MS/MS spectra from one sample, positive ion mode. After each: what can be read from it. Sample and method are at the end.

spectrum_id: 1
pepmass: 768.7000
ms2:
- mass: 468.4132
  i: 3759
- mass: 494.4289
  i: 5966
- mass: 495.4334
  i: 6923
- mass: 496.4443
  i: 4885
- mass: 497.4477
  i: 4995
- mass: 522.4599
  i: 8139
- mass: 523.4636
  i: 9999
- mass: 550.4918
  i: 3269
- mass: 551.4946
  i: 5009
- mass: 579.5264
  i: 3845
Composition C47H92NO6+; not identified further. What was isolated is the M+2 isotope of that ion. Retention 68.1 min.

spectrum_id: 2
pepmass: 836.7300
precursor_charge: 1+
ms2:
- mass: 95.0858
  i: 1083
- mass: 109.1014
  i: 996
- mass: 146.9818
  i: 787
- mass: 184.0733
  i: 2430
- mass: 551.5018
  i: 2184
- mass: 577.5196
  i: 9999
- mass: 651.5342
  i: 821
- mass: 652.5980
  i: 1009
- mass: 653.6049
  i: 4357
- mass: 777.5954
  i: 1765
Best ion formula, uncertain: C51H98NO7+. Retention 68.1 min.
Assigned peaks: m/z 95.0858 C7H11+; m/z 109.1014 C8H13+; m/z 184.0733 C9H12O4+•; m/z 577.5196 C37H69O4+

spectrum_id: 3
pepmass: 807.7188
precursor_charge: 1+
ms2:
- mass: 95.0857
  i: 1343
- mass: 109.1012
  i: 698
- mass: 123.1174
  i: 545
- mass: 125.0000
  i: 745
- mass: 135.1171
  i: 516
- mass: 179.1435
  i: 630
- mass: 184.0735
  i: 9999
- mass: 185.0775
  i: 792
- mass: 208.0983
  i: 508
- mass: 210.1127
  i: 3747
Low-mass fragments fit 135.1171 C10H15+, 123.1174 C9H15+, 109.1012 C8H13+, 95.0857 C7H11+. Retention 68.1 min.

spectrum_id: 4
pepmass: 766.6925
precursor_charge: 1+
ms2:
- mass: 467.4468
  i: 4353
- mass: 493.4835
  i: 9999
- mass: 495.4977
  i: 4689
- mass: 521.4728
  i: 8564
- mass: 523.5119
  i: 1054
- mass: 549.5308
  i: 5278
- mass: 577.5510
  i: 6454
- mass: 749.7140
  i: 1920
Best ion formula, uncertain: C47H92NO6+. Retention 68.1 min.

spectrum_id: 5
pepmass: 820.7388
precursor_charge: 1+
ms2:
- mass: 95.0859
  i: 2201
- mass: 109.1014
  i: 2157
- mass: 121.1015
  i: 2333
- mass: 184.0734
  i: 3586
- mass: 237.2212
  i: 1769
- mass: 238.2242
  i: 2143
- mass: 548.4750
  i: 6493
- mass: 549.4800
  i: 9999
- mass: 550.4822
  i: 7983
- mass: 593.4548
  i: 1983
Low-mass fragments fit 121.1015 C9H13+, 109.1014 C8H13+, 95.0859 C7H11+. Retention 68.1 min.

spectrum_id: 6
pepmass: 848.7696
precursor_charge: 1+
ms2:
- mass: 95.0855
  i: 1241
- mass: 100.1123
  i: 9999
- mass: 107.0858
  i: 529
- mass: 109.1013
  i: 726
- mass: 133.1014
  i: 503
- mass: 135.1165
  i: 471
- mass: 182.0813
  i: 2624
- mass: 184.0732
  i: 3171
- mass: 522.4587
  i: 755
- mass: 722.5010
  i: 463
Low-mass fragments fit 133.1014 C10H13+, 109.1013 C8H13+, 107.0858 C8H11+, 100.1123 C6H14N+, 95.0855 C7H11+. Retention 68.2 min.

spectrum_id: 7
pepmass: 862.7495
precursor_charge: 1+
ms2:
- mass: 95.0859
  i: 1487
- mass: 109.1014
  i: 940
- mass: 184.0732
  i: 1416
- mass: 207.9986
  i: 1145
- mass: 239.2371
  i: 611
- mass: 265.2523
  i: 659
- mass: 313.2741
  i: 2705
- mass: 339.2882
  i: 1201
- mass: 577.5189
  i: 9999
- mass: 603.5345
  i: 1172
Best ion formula, uncertain: C53H100NO7+. Retention 68.2 min.
Assigned peaks: m/z 95.0859 C7H11+; m/z 109.1014 C8H13+; m/z 184.0732 C9H12O4+•; m/z 239.2371 C16H31O+; m/z 265.2523 C18H33O+; m/z 313.2741 C19H37O3+; m/z 577.5189 C37H69O4+; m/z 603.5345 C39H71O4+

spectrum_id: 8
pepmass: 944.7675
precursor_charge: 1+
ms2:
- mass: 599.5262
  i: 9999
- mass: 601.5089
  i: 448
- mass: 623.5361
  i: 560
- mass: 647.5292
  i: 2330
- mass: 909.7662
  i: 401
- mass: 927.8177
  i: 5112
Best ion formula, uncertain: C61H102NO6+. Retention 68.2 min.
Assigned peaks: m/z 599.5262 C36H71O6+; m/z 647.5292 C43H69NO3+•

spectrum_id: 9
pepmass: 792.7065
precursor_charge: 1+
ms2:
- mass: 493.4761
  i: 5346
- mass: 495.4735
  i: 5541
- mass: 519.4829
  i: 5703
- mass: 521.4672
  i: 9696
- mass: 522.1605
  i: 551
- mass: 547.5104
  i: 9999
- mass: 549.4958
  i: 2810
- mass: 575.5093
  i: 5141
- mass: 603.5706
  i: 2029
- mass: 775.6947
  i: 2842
Likely formula C49H90O6 ([M+NH4]+, ion C49H94NO6+). Retention 68.3 min.

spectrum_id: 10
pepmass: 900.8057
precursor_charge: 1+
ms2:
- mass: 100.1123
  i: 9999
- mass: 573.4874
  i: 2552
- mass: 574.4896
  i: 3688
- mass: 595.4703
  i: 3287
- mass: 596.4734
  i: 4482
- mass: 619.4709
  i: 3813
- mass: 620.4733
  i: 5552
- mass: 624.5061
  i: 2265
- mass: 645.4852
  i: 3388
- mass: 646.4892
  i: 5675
Best ion formula, uncertain: C57H106NO6+. Retention 68.5 min.

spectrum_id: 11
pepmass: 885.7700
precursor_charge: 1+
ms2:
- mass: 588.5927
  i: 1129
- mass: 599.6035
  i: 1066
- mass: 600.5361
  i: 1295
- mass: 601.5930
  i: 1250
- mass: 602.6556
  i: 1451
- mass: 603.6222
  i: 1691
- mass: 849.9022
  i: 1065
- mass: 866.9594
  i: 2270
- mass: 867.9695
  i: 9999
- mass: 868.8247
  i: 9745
Best ion formula, uncertain: C56H102NO6+. What was isolated is the M+1 isotope of that ion. Retention 68.5 min.

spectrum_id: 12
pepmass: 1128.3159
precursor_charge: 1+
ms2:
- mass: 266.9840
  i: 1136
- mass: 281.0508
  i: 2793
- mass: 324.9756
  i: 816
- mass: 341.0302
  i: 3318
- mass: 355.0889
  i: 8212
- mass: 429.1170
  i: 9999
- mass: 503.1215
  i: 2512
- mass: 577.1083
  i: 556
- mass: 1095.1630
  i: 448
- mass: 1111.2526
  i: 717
Likely siloxane background ion. This scan alone may not settle the call. Retention 68.6 min.

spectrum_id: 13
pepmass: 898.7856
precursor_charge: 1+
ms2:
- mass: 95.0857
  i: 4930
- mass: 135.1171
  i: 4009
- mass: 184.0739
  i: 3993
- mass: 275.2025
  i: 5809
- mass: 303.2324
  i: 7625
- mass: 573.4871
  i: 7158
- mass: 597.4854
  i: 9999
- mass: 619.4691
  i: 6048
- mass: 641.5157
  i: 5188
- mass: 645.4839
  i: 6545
Low-mass fragments fit 135.1171 C10H15+, 95.0857 C7H11+. Retention 68.6 min.

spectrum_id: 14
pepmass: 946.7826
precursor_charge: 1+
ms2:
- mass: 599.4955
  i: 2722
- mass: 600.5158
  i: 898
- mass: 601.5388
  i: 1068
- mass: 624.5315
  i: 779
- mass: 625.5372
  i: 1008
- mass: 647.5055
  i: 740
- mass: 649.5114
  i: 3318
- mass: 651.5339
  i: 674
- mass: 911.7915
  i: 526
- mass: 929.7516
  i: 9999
Best ion formula, uncertain: C61H104NO6+. Retention 68.7 min.

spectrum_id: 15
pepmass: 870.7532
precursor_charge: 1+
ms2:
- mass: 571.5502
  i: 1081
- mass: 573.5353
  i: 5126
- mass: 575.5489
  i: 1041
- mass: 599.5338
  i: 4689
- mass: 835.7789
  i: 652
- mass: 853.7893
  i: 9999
Best ion formula, uncertain: C55H100NO6+. This scan alone may not settle the call. Much of the strong signal is not assigned to this ion. Retention 68.7 min.

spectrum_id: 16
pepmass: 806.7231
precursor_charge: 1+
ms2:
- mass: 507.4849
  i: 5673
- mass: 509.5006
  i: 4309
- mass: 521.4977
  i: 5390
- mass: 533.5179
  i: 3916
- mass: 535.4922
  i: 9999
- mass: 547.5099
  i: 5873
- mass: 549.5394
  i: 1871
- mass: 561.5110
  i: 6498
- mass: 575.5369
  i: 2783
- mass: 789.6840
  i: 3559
Best ion formula, uncertain: C50H96NO6+. Retention 68.8 min.

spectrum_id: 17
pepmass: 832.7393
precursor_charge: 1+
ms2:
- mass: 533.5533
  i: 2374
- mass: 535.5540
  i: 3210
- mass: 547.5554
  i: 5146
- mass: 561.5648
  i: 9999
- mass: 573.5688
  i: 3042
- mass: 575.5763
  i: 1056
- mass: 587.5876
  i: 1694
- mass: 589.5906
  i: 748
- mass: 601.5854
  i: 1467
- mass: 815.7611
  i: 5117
Best ion formula, uncertain: C52H98NO6+. This scan alone may not settle the call. Retention 68.8 min.

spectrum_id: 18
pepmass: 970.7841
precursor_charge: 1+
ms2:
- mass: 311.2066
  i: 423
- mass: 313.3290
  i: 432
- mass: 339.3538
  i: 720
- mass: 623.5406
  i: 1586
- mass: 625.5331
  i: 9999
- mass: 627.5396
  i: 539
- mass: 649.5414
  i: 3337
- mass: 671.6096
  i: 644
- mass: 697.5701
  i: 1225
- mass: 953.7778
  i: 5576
Best ion formula, uncertain: C63H104NO6+. Retention 68.8 min.
Assigned peaks: m/z 623.5406 C42H71O3+; m/z 625.5331 C45H69O+; m/z 649.5414 C40H73O6+

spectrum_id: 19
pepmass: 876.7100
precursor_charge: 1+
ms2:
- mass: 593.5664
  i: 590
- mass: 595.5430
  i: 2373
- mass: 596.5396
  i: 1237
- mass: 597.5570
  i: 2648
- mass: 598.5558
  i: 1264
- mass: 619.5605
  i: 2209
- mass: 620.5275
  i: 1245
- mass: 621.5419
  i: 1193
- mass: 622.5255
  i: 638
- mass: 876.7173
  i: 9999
Best ion formula, uncertain: C55H96NaO6+. Retention 68.9 min.

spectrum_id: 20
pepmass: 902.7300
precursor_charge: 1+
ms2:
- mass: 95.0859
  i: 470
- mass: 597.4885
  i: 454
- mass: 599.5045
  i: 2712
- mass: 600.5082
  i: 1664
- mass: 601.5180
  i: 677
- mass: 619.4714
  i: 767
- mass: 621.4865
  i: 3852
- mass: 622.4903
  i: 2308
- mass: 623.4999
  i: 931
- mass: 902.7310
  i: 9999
Best ion formula, uncertain: C57H98NaO6+. Retention 68.9 min.

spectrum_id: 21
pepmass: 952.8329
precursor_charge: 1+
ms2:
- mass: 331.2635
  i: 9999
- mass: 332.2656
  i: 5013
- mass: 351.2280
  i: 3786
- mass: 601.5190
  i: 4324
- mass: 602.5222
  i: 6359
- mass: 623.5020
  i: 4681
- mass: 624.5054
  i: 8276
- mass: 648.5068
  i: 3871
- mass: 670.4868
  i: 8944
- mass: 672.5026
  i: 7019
Best ion formula, uncertain: C61H110NO6+. This scan alone may not settle the call. Retention 69.0 min.

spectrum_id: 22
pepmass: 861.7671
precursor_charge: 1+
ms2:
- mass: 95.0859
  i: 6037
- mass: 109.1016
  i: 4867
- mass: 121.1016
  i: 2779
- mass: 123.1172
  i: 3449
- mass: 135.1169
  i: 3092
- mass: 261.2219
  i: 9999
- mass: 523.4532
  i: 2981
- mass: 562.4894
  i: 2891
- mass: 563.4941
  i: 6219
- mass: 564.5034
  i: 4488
Low-mass fragments fit 135.1169 C10H15+, 123.1172 C9H15+, 121.1016 C9H13+, 109.1016 C8H13+, 95.0859 C7H11+. Retention 69.1 min.

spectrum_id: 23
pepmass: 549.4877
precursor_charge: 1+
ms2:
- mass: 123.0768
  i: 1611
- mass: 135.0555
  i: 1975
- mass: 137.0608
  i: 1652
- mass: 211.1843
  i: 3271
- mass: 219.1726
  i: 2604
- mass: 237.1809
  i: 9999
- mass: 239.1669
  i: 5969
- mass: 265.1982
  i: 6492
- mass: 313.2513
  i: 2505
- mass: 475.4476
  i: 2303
Composition C35H65O4+; not identified further. This scan alone may not settle the call. Retention 69.1 min.

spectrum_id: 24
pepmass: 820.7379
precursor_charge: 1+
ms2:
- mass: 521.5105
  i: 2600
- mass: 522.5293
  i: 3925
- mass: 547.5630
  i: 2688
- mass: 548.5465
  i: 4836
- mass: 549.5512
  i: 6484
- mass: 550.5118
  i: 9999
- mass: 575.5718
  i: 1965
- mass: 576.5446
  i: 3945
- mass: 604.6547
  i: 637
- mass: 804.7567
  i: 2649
Best ion formula, uncertain: C51H98NO6+. This scan alone may not settle the call. Retention 69.2 min.

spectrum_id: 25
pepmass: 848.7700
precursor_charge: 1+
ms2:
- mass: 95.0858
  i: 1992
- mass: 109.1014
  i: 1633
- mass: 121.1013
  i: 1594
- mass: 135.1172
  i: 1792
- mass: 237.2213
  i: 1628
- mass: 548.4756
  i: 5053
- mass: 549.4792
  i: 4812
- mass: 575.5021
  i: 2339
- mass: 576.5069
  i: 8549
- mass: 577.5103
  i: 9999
Best ion formula, uncertain: C53H102NO6+. This scan alone may not settle the call. Retention 69.2 min.

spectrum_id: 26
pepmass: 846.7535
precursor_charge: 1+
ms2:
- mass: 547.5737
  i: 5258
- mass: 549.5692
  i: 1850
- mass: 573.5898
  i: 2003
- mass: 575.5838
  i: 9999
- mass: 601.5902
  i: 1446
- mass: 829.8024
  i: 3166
Composition C53H100NO6+; not identified further. This scan alone may not settle the call. Retention 69.3 min.

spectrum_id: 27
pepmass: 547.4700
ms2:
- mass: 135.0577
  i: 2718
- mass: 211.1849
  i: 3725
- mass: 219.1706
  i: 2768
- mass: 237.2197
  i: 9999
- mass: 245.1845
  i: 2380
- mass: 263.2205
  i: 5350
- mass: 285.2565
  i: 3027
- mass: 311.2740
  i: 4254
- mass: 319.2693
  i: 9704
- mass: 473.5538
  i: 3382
Composition C35H63O4+; not identified further. This scan alone may not settle the call. Retention 69.3 min.

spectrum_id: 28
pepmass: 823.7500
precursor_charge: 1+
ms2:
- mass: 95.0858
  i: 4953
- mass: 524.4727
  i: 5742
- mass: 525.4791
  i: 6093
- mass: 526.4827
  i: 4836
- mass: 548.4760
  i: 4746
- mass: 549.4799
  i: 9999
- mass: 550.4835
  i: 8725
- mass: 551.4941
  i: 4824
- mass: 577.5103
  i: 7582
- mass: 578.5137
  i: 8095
Best ion formula, uncertain: C50H99N2O6+. Retention 69.4 min.
Assigned peaks: m/z 95.0858 C7H11+; m/z 526.4827 C32H64NO4+; m/z 550.4835 C34H64NO4+; m/z 578.5137 C36H68NO4+

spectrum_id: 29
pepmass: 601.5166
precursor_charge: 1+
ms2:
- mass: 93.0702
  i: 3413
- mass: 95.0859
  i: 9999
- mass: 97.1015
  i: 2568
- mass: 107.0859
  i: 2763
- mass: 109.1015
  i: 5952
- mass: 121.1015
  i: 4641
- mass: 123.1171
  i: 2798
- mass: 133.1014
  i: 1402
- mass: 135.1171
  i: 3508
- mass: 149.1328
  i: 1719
Likely formula C39H70O5 ([M+H-H2O]+, ion C39H69O4+). Retention 69.4 min.
Assigned peaks: m/z 93.0702 C7H9+; m/z 95.0859 C7H11+; m/z 97.1015 C7H13+; m/z 107.0859 C8H11+; m/z 109.1015 C8H13+; m/z 121.1015 C9H13+; m/z 123.1171 C9H15+; m/z 133.1014 C10H13+; m/z 135.1171 C10H15+; m/z 149.1328 C11H17+

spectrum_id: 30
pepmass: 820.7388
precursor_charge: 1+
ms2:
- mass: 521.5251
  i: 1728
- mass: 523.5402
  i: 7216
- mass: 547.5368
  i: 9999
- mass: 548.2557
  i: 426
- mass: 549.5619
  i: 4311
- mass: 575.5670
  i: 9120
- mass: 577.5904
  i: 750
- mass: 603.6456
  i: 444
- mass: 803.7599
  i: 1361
Best ion formula, uncertain: C51H98NO6+. This scan alone may not settle the call. Retention 69.4 min.

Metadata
Organism: Mus musculus
Instrument: LTQ Orbitrap Velos
Method: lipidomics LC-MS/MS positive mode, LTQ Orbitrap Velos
Time: 1 days
Material: lung
Study: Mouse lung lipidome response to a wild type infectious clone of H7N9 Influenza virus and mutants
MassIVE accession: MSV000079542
